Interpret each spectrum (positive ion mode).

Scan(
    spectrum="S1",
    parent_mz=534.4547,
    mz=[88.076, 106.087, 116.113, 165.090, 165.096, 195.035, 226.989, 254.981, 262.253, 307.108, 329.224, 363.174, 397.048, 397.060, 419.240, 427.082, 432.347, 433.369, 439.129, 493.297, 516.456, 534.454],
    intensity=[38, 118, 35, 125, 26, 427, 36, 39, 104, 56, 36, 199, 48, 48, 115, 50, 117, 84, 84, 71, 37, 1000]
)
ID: Low-mass fragments fit 106.087 C4H12NO2+, 88.076 C4H10NO+. tR 5.3 min.

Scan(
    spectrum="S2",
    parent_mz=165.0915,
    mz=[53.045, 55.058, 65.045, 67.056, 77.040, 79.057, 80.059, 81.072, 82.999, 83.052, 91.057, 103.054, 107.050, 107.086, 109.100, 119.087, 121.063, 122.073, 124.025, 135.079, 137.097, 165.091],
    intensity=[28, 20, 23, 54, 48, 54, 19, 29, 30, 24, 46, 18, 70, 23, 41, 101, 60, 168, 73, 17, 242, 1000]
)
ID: Tentative composition C10H13O2+. This spectrum alone may not be enough to confirm it. Estimated probability 0.74. tR 5.3 min.
Annotated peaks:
165.091: C10H13O2+ (precursor)
137.097: C9H13O+
122.073: C8H10O+•
107.086: C8H11+
107.050: C7H7O+
103.054: C8H7+
77.040: C6H5+

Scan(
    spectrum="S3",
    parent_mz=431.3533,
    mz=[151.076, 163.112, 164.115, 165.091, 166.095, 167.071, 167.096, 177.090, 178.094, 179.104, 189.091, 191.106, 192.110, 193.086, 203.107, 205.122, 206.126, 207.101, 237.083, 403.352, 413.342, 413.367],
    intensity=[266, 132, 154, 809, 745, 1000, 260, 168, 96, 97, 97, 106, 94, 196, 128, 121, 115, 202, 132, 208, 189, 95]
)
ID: The ion is C28H47O3+. A better scan would help confirm this. Estimated probability 0.91. tR 5.4 min.
Chance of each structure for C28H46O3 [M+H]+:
CC(=CCC1=C(O)C(C)=C(C)C(=O)C1=O)CCCC(C)CCCC(C)CCCC(C)C: 21%
CC1=C(C)C2=C(CCC(C)(CCCC(C)CCCC(C)CCCC(C)C)O2)C(=O)C1=O: 15%
none of these: 64%
Annotated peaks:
413.342: C28H45O2+
207.101: C12H15O3+
205.122: C13H17O2+
203.107: C13H15O2+
193.086: C11H13O3+
189.091: C12H13O2+
167.071: C9H11O3+
165.091: C10H13O2+
163.112: C11H15O+
151.076: C9H11O2+

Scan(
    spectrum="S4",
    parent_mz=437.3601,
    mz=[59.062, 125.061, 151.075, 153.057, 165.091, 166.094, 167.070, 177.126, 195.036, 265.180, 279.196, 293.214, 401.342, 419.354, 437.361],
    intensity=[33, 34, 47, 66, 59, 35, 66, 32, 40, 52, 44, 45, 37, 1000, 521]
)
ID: Ranked ion formulas (unconfirmed): C27H49O4+, score 0.19. tR 5.4 min.

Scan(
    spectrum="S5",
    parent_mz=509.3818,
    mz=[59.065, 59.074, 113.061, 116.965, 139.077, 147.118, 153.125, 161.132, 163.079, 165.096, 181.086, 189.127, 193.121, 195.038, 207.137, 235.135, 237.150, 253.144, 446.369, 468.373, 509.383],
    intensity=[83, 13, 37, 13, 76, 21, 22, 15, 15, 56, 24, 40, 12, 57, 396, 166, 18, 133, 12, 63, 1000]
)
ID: Low-mass fragments fit 147.118 C11H15+, 139.077 C8H11O2+, 113.061 C6H9O2+. tR 5.4 min.

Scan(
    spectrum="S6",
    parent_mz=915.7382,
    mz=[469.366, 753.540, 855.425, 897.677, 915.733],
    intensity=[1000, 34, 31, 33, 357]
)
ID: Tentative composition C58H100NaO6+. This ion alone may not settle the call. Estimated probability 0.88. tR 5.4 min.
Annotated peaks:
915.733: C58H100NaO6+ (precursor)
469.366: C29H50NaO3+

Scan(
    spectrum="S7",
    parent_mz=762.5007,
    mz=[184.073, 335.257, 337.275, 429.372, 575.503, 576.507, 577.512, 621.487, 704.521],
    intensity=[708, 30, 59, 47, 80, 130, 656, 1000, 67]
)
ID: Tentative composition C43H73NO8P+. Estimated probability 0.83. tR 5.5 min.
Annotated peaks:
575.503: C37H67O4+
429.372: C29H49O2+
337.275: C21H37O3+
184.073: C5H15NO4P+

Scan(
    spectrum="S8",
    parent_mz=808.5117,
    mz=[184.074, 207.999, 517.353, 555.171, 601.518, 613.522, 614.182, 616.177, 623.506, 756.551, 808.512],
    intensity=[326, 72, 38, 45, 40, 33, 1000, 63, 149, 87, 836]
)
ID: The ion is C44H75NO10P+. tR 5.6 min.

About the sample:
Source: Homo sapiens
Material: white subcutaneous adipose tissue
Method: QTOF positive mode
Title: Metabolomics Workbench ST000662 - GNPS - Lipidomics of hormone-sensitive lipase variants
MassIVE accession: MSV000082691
